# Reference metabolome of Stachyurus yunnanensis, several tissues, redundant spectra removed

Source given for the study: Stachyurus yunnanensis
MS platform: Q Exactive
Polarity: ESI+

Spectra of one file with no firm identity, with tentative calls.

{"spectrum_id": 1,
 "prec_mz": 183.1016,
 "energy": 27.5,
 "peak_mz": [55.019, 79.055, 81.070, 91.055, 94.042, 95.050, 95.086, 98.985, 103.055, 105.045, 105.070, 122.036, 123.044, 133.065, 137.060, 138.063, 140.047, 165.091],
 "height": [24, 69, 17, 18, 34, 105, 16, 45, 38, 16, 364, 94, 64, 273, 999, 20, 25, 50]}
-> Tentatively Dihydroconiferyl alcohol, COc1cc(CCCO)ccc1O (C10H14O3, [M+H]+). Class: Phenols.
Ranked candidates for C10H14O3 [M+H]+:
- 0.69 Dihydroconiferyl alcohol, COc1cc(CCCO)ccc1O
- 0.06 5-(3-Hydroxypropyl)-2-methoxyphenol, COc1ccc(CCCO)cc1O
- 0.25 not listed
Assigned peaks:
- 79.055 C6H7+ (C4H8O3 lost)
- 95.050 C6H7O+ (C4H8O2 lost)
- 105.070 C8H9+ (C2H6O3 lost)
- 123.044 C7H7O2+ (C3H8O lost)
- 133.065 C9H9O+ (CH6O2 lost)
- 137.060 C8H9O2+ (C2H6O lost)
- 165.091 C10H13O2+ (H2O lost)

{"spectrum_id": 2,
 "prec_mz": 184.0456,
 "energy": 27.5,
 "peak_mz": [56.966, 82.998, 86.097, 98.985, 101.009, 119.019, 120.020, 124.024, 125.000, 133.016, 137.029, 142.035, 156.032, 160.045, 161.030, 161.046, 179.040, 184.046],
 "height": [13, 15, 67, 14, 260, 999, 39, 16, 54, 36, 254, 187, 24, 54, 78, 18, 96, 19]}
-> Reads as magnesium adduct ion (MgC6H10NO4+).

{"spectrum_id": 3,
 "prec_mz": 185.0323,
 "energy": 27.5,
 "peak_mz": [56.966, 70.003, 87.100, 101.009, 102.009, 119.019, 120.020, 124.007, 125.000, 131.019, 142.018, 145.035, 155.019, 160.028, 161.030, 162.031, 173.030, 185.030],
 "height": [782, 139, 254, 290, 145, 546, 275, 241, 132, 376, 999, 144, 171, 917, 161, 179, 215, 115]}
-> Unassigned.

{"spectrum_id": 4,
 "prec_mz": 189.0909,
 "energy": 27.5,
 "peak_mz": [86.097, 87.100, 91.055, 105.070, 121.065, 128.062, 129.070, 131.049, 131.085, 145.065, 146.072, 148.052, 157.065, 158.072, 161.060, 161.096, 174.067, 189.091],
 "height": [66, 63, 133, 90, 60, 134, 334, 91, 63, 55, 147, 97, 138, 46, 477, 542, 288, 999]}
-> Neutral losses: CO to 161.096, C2H4 to 161.060, CH4O to 157.065, C2H4O2 to 129.070. By mass alone: 131.085 C10H11+, 129.070 C10H9+, 121.065 C8H9O+, 105.070 C8H9+, 91.055 C7H7+, 86.097 C5H12N+. Possible markers: 91.055 (benzyl or tropylium).

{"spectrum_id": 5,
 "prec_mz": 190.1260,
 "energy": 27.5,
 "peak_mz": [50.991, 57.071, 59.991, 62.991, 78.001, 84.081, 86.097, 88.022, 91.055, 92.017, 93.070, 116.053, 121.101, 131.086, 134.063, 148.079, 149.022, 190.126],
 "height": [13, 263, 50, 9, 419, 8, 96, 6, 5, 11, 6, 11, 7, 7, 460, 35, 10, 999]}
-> C9H20NOS+; most likely C9H19NOS as [M+H]+. No structure assigned.
Assigned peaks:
- 57.071 C4H9+ (C5H11NOS lost)
- 59.991 CH2NS+ (C8H18O lost)
- 78.001 CH4NOS+ (C8H16 lost)
- 86.097 C5H12N+ (C4H8OS lost)
- 134.063 C5H12NOS+ (C4H8 lost)
- 148.079 C6H14NOS+ (C3H6 lost)
- 190.126 C9H20NOS+ precursor

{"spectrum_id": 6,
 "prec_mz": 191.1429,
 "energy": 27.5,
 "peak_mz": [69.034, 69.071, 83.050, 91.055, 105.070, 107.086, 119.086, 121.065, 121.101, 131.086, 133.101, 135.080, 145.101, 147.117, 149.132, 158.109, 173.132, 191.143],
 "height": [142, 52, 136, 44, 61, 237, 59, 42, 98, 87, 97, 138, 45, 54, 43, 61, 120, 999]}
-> C13H19O+; most likely C13H18O as [M+H]+. No structure assigned.
Ranked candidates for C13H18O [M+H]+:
- 0.28 4-[(E)-but-2-enylidene]-3,5,5-trimethylcyclohex-2-en-1-one, CC=CC=C1C(C)=CC(=O)CC1(C)C
- 0.26 Damascenone, CC=CC(=O)C1=C(C)C=CCC1(C)C
- 0.04 1,5,9-trimethylbicyclo[4.3.1]deca-4,8-dien-3-one, CC1=CC(=O)CC2(C)CC1CC=C2C
- 0.04 4,8,8a-trimethyl-1,4a,5,6-tetrahydronaphthalen-2-one, CC1=CC(=O)CC2(C)C(C)=CCCC12
- 0.03 5,5,7-trimethyl-3,4,4a,6-tetrahydronaphthalen-2-one, CC1=CC2=CC(=O)CCC2C(C)(C)C1
- 0.35 not listed
Assigned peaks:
- 69.034 C4H5O+ (C9H14 lost)
- 69.071 C5H9+ (C8H10O lost)
- 83.050 C5H7O+ (C8H12 lost)
- 91.055 C7H7+ (C6H12O lost)
- 105.070 C8H9+ (C5H10O lost)
- 107.086 C8H11+ (C5H8O lost)
- 119.086 C9H11+ (C4H8O lost)
- 121.065 C8H9O+ (C5H10 lost)
- 121.101 C9H13+ (C4H6O lost)
- 131.086 C10H11+ (C3H8O lost)
- 133.101 C10H13+ (C3H6O lost)
- 135.080 C9H11O+ (C4H8 lost)
- 145.101 C11H13+ (C2H6O lost)
- 147.117 C11H15+ (C2H4O lost)
- 149.132 C11H17+ (C2H2O lost)
- 158.109 C12H14+•
- 173.132 C13H17+ (H2O lost)
- 191.143 C13H19O+ precursor

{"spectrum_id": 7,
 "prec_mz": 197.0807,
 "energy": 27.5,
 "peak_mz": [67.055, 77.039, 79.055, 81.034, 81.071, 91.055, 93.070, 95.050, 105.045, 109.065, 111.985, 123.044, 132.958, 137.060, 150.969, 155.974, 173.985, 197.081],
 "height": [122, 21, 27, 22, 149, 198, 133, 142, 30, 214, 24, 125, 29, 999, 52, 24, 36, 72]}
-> C10H13O4+; most likely C10H12O4 as [M+H]+. No structure assigned.
Assigned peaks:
- 67.055 C5H7+ (C5H6O4 lost)
- 81.071 C6H9+ (C4H4O4 lost)
- 91.055 C7H7+ (C3H6O4 lost)
- 93.070 C7H9+ (C3H4O4 lost)
- 95.050 C6H7O+ (C4H6O3 lost)
- 109.065 C7H9O+ (C3H4O3 lost)
- 123.044 C7H7O2+ (C3H6O2 lost)
- 137.060 C8H9O2+ (C2H4O2 lost)
- 197.081 C10H13O4+ precursor

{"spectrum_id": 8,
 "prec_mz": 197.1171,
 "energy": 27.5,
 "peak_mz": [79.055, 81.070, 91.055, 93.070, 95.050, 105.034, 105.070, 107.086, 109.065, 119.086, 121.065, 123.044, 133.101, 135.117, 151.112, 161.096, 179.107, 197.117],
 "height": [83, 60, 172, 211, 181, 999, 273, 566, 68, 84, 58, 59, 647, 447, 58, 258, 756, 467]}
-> Tentatively Loliolide, CC1(C)CC(O)CC2(C)OC(=O)C=C12 (C11H16O3, [M+H]+).
Ranked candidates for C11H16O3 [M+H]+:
- 0.70 Loliolide, CC1(C)CC(O)CC2(C)OC(=O)C=C12
- 0.05 CC1C2CC(C1CO)C1C(=O)OCC21
- 0.25 not listed
Assigned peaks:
- 79.055 C6H7+ (C5H10O3 lost)
- 81.070 C6H9+ (C5H8O3 lost)
- 91.055 C7H7+ (C4H10O3 lost)
- 93.070 C7H9+ (C4H8O3 lost)
- 95.050 C6H7O+ (C5H10O2 lost)
- 105.034 C7H5O+ (C4H12O2 lost)
- 105.070 C8H9+ (C3H8O3 lost)
- 107.086 C8H11+ (C3H6O3 lost)
- 109.065 C7H9O+ (C4H8O2 lost)
- 119.086 C9H11+ (C2H6O3 lost)
- 121.065 C8H9O+ (C3H8O2 lost)
- 123.044 C7H7O2+ (C4H10O lost)
- 133.101 C10H13+ (CH2O2 + H2O lost)
- 135.117 C10H15+ (CH2O3 lost)
- 151.112 C10H15O+ (CH2O2 lost)
- 161.096 C11H13O+ (2 H2O lost)
- 179.107 C11H15O2+ (H2O lost)
- 197.117 C11H17O3+ precursor

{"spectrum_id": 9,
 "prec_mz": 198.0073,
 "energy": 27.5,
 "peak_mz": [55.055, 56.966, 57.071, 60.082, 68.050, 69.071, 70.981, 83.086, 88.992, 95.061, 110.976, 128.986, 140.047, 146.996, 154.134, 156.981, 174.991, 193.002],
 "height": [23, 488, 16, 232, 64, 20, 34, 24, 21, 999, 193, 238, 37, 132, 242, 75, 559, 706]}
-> Likely metal adduct ion.

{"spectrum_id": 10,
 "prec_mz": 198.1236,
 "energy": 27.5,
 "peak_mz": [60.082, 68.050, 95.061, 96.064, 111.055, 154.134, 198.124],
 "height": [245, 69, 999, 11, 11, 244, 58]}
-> Likely Hercynine, C[N+](C)(C)C(Cc1cnc[nH]1)C(=O)[O-] (C9H15N3O2, [M+H]+). Class: Carboxylic acids and derivatives.
Ranked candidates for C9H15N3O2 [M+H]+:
- 0.71 Hercynine, C[N+](C)(C)C(Cc1cnc[nH]1)C(=O)[O-]
- 0.29 not listed
Assigned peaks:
- 60.082 C3H10N+ protonated trimethylamine
- 68.050 C4H6N+ (C5H10N2O2 lost)
- 95.061 C5H7N2+ (C4H9NO2 lost)
- 154.134 C8H16N3+ (CO2 lost)
- 198.124 C9H16N3O2+ precursor

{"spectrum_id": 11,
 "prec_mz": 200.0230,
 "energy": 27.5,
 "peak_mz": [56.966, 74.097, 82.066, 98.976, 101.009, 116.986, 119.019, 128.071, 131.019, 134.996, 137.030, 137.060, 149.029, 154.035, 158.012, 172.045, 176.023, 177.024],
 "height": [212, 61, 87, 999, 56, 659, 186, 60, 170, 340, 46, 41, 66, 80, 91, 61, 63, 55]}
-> Reads as calcium adduct ion (CaC6H10NO4+).

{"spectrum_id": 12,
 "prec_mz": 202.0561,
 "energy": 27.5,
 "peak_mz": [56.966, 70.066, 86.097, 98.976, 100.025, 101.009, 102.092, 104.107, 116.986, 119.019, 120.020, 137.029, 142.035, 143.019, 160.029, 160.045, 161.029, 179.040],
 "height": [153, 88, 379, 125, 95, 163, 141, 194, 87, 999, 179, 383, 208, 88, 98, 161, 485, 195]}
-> Neutral losses: C2H2O to 160.045, C2H4O2 to 142.035.

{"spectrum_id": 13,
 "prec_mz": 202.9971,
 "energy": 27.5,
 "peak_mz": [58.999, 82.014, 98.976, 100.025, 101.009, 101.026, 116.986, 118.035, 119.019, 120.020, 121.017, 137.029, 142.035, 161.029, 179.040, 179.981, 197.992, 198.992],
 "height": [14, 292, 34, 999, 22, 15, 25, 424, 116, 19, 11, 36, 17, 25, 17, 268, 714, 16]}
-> Reads as magnesium adduct ion (MgC4H7N2O4S+).

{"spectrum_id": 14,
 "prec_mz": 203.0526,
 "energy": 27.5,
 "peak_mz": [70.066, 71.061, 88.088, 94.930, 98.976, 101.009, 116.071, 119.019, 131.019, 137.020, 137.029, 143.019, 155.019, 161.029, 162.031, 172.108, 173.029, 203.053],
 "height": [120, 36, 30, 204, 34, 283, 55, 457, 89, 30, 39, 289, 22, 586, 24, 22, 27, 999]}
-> No annotation.

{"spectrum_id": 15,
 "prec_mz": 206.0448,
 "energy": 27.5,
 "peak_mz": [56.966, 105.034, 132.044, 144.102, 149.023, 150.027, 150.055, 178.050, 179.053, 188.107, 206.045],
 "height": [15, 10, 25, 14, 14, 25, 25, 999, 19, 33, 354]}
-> Likely xanthurenic acid, O=C(O)c1cc(O)c2cccc(O)c2n1 (C10H7NO4, [M+H]+).
Ranked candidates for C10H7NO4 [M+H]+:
- 0.71 xanthurenic acid, O=C(O)c1cc(O)c2cccc(O)c2n1
- 0.04 6-hydroxykynurenic acid, O=C(O)c1cc(=O)c2cc(O)ccc2[nH]1
- 0.25 not listed
Assigned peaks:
- 178.050 C9H8NO3+ (CO lost)
- 206.045 C10H8NO4+ precursor

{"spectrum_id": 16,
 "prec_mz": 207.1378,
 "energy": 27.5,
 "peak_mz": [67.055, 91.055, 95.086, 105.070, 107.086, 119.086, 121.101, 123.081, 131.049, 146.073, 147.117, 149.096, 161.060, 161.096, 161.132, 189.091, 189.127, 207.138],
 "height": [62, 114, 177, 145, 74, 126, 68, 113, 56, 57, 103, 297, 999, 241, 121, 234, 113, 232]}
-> The ion is C13H19O2+.
Assigned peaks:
- 67.055 C5H7+ (C8H12O2 lost)
- 91.055 C7H7+ (C6H12O2 lost)
- 95.086 C7H11+ (C6H8O2 lost)
- 105.070 C8H9+ (C5H10O2 lost)
- 107.086 C8H11+ (C5H8O2 lost)
- 119.086 C9H11+ (C4H8O2 lost)
- 121.101 C9H13+ (C4H6O2 lost)
- 123.081 C8H11O+ (C5H8O lost)
- 147.117 C11H15+ (C2H4O2 lost)
- 149.096 C10H13O+ (C3H6O lost)
- 161.096 C11H13O+ (C2H6O lost)
- 161.132 C12H17+ (CH2O2 lost)
- 189.127 C13H17O+ (H2O lost)
- 207.138 C13H19O2+ precursor

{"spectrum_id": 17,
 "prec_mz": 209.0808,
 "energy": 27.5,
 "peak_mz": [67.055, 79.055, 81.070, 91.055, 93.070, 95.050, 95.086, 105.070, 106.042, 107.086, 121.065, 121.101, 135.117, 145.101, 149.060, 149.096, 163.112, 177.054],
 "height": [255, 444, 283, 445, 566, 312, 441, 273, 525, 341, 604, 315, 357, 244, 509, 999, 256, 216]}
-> Best ion formula, uncertain: C11H13O4+. The call may need more than this one scan.
Assigned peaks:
- 67.055 C5H7+ (C6H6O4 lost)
- 79.055 C6H7+ (C5H6O4 lost)
- 81.070 C6H9+ (C5H4O4 lost)
- 91.055 C7H7+ (C4H6O4 lost)
- 93.070 C7H9+ (C4H4O4 lost)
- 95.050 C6H7O+ (C5H6O3 lost)
- 95.086 C7H11+ (C4H2O4 lost)
- 105.070 C8H9+ (C3H4O4 lost)
- 106.042 C7H6O+•
- 107.086 C8H11+ (C3H2O4 lost)
- 121.065 C8H9O+ (C3H4O3 lost)
- 121.101 C9H13+ (C2O4 lost)
- 149.060 C9H9O2+ (C2H4O2 lost)
- 177.054 C10H9O3+ (CH4O lost)

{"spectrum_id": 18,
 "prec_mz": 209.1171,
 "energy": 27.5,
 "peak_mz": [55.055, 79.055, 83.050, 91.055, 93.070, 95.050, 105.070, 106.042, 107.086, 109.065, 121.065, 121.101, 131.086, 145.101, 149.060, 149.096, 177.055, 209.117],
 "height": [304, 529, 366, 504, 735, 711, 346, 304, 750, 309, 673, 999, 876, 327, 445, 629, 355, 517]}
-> [M+H-H2O]+ of C12H18O4; a weak lead is 12-hydroxyjasmonic acid, O=C(O)CC1CCC(=O)C1CC=CCCO or something close to it.
Ranked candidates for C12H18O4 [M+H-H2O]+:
- 0.22 12-hydroxyjasmonic acid, O=C(O)CC1CCC(=O)C1CC=CCCO
- 0.06 4'-hydroxyjasmonic acid, CC(O)C=CCC1C(=O)CCC1CC(=O)O
- 0.72 not listed
Assigned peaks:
- 55.055 C4H7+ (C8H10O3 lost)
- 79.055 C6H7+ (C6H10O3 lost)
- 83.050 C5H7O+ (C7H10O2 lost)
- 91.055 C7H7+ (C5H10O3 lost)
- 93.070 C7H9+ (C5H8O3 lost)
- 95.050 C6H7O+ (C6H10O2 lost)
- 105.070 C8H9+ (C4H8O3 lost)
- 106.042 C7H6O+•
- 107.086 C8H11+ (C4H6O3 lost)
- 109.065 C7H9O+ (C5H8O2 lost)
- 121.065 C8H9O+ (C4H8O2 lost)
- 121.101 C9H13+ (C3H4O3 lost)
- 131.086 C10H11+ (C2H6O3 lost)
- 145.101 C11H13+ (CH2O2 + H2O lost)
- 149.060 C9H9O2+ (C3H8O lost)
- 149.096 C10H13O+ (C2H4O2 lost)
- 209.117 C12H17O3+ precursor

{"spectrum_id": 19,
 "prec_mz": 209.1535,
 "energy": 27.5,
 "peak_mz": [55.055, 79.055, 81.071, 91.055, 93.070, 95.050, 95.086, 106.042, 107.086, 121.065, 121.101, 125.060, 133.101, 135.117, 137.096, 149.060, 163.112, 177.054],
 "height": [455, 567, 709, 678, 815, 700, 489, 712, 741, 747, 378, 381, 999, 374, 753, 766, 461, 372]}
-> C13H21O2+; most likely C13H20O2 as [M+H]+. No structure assigned.
Assigned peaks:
- 55.055 C4H7+ (C9H14O2 lost)
- 79.055 C6H7+ (C7H14O2 lost)
- 81.071 C6H9+ (C7H12O2 lost)
- 91.055 C7H7+ (C6H14O2 lost)
- 93.070 C7H9+ (C6H12O2 lost)
- 95.050 C6H7O+ (C7H14O lost)
- 95.086 C7H11+ (C6H10O2 lost)
- 106.042 C7H6O+•
- 107.086 C8H11+ (C5H10O2 lost)
- 121.065 C8H9O+ (C5H12O lost)
- 121.101 C9H13+ (C4H8O2 lost)
- 125.060 C7H9O2+ (C6H12 lost)
- 133.101 C10H13+ (C3H8O2 lost)
- 135.117 C10H15+ (C3H6O2 lost)
- 137.096 C9H13O+ (C4H8O lost)
- 163.112 C11H15O+ (C2H6O lost)

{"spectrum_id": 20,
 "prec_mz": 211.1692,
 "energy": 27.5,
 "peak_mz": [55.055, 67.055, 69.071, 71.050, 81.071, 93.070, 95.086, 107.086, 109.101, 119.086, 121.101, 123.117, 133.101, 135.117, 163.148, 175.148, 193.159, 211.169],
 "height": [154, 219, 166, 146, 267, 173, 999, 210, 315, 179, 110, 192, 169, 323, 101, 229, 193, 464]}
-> Probably FA 13:1;O, C13H24O3, as [M+H-H2O]+.
Assigned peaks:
- 55.055 C4H7+ (C9H16O2 lost)
- 67.055 C5H7+ (C8H16O2 lost)
- 69.071 C5H9+ (C8H14O2 lost)
- 71.050 C4H7O+ (C9H16O lost)
- 81.071 C6H9+ (C7H14O2 lost)
- 93.070 C7H9+ (C6H14O2 lost)
- 95.086 C7H11+ (C6H12O2 lost)
- 107.086 C8H11+ (C5H12O2 lost)
- 109.101 C8H13+ (C5H10O2 lost)
- 121.101 C9H13+ (C4H10O2 lost)
- 123.117 C9H15+ (C4H8O2 lost)
- 133.101 C10H13+ (C3H10O2 lost)
- 135.117 C10H15+ (C3H8O2 lost)
- 163.148 C12H19+ (CH4O2 lost)
- 175.148 C13H19+ (2 H2O lost)
- 193.159 C13H21O+ (H2O lost)
- 211.169 C13H23O2+ precursor

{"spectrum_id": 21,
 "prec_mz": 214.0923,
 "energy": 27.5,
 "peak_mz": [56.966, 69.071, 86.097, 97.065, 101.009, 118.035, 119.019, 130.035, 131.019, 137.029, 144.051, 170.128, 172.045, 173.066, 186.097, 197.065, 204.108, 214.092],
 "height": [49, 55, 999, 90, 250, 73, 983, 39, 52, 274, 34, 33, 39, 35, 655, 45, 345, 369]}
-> Neutral losses: CO to 186.097. By mass alone: 69.071 C5H9+.

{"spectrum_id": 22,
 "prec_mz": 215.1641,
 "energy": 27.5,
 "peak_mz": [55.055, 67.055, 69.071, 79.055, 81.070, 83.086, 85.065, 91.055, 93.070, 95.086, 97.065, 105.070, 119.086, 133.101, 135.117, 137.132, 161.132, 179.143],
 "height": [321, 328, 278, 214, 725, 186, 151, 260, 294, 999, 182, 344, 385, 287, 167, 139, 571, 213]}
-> C12H23O3+; most likely C12H22O3 as [M+H]+. No structure assigned.
Assigned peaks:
- 55.055 C4H7+ (C8H16O3 lost)
- 67.055 C5H7+ (C7H16O3 lost)
- 69.071 C5H9+ (C7H14O3 lost)
- 79.055 C6H7+ (C6H16O3 lost)
- 81.070 C6H9+ (C6H14O3 lost)
- 83.086 C6H11+ (C6H12O3 lost)
- 85.065 C5H9O+ (C7H14O2 lost)
- 91.055 C7H7+ (C5H16O3 lost)
- 93.070 C7H9+ (C5H14O3 lost)
- 95.086 C7H11+ (C5H12O3 lost)
- 97.065 C6H9O+ (C6H14O2 lost)
- 105.070 C8H9+ (C4H14O3 lost)
- 119.086 C9H11+ (C3H12O3 lost)
- 133.101 C10H13+ (C2H10O3 lost)
- 135.117 C10H15+ (C2H8O3 lost)
- 137.132 C10H17+ (C2H6O3 lost)
- 161.132 C12H17+ (3 H2O lost)
- 179.143 C12H19O+ (2 H2O lost)

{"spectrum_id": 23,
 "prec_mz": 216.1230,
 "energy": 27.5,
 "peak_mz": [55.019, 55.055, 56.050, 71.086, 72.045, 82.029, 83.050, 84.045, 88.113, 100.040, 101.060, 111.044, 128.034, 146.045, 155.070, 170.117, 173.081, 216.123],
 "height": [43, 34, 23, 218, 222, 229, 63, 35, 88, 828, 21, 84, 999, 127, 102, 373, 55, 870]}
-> C10H18NO4+; most likely C10H17NO4 as [M+H]+. No structure assigned.
Assigned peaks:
- 55.019 C3H3O+ (C7H15NO3 lost)
- 71.086 C5H11+ (C5H7NO4 lost)
- 72.045 C3H6NO+ (C7H12O3 lost)
- 82.029 C4H4NO+ (C6H14O3 lost)
- 83.050 C5H7O+ (C5H11NO3 lost)
- 88.113 C5H14N+ (C5H4O4 lost)
- 100.040 C4H6NO2+ (C6H12O2 lost)
- 111.044 C6H7O2+ (C4H11NO2 lost)
- 128.034 C5H6NO3+ (C5H12O lost)
- 146.045 C5H8NO4+ (C5H10 lost)
- 155.070 C8H11O3+ (C2H7NO lost)
- 170.117 C9H16NO2+ (CH2O2 lost)
- 173.081 C8H13O4+ (C2H5N lost)
- 216.123 C10H18NO4+ precursor

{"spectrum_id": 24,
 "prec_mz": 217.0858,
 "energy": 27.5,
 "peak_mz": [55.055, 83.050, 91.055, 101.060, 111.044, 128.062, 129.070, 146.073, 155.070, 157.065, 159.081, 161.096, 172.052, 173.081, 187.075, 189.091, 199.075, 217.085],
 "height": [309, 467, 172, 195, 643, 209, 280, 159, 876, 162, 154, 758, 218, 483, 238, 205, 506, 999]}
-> The ion is C13H13O3+.
Assigned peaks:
- 55.055 C4H7+ (C9H6O3 lost)
- 83.050 C5H7O+ (C8H6O2 lost)
- 91.055 C7H7+ (C6H6O3 lost)
- 101.060 C5H9O2+ (C8H4O lost)
- 111.044 C6H7O2+ (C7H6O lost)
- 128.062 C10H8+•
- 129.070 C10H9+ (C3H4O3 lost)
- 146.073 C10H10O+•
- 157.065 C11H9O+ (C2H4O2 lost)
- 159.081 C11H11O+ (C2H2O2 lost)
- 161.096 C11H13O+ (C2O2 lost)
- 172.052 C11H8O2+•
- 187.075 C12H11O2+ (CH2O lost)
- 189.091 C12H13O2+ (CO lost)
- 199.075 C13H11O2+ (H2O lost)
- 217.085 C13H13O3+ precursor

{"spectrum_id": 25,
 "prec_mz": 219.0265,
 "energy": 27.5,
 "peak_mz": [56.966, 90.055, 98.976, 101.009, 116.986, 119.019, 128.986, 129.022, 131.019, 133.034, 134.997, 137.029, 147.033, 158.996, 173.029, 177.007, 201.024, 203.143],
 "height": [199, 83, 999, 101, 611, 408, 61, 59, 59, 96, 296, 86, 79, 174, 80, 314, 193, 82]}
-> By mass alone: 90.055 C3H8NO2+.
